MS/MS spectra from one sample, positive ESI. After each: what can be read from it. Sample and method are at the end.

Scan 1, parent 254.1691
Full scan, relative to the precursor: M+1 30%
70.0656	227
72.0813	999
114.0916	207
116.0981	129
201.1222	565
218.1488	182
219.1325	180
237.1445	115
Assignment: Neutral losses: NH3 to 237.1445, H2O + NH3 to 219.1325, 2 H2O to 218.1488. Low-mass fragments fit 72.0813 C4H10N+, 70.0656 C4H8N+. Formula: undetermined. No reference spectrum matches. Observed at 14.5 min. CE 35.

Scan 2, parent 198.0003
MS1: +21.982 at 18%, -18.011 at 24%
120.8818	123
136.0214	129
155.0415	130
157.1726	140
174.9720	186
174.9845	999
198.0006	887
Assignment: Likely inorganic or metal-containing ion. Observed at 14.9 min. CE 35.

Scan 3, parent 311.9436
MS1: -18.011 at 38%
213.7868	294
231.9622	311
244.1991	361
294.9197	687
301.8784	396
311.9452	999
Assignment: Likely inorganic or metal-containing ion. Observed at 17.8 min. CE 35.

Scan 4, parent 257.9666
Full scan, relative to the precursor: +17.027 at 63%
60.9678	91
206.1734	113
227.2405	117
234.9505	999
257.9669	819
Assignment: Likely inorganic or metal-containing ion. Observed at 18.9 min. CE 35.

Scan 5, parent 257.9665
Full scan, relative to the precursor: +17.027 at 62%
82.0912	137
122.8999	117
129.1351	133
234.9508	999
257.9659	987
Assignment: Likely inorganic or metal-containing ion. Observed at 20.1 min. CE 35.

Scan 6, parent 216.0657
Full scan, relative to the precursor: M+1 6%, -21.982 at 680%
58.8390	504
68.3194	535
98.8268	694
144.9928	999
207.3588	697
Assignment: The ion is C7H15NNaO3S+. This ion alone may not settle the call. Some main peaks are unassigned, so the spectrum may be mixed. Observed at 23.8 min. CE 35.

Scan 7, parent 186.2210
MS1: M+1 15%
57.0706	429	C4H9+
71.0861	999	C5H11+
85.0217	339
85.1016	581	C6H13+
127.8387	300
133.1001	289
170.1859	292
181.1020	296
186.2210	978	precursor
Assignment: The ion is C12H28N+. A better scan would help confirm this. Observed at 27.7 min. CE 35.

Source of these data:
Species: Mus musculus
Mass spectrometer: Thermo Q Exactive Orbitrap
Preparation in this study: Tissue homogenized in cold 80% methanol, dried, reconstituted in 50% acetonitrile; HILIC (ZIC-pHILIC) on Vanquish UHPLC with Q Exactive, polarity switching, 13C-glucose tracing.
Method: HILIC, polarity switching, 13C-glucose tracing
Genotype: Akita (diabetic dam)
Material: placenta
Sample: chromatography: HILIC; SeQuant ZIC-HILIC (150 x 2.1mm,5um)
Project: Atlas of fetal metabolism during mid-to-late gestation and diabetic pregnancy. Dynamic Labelling experiment.
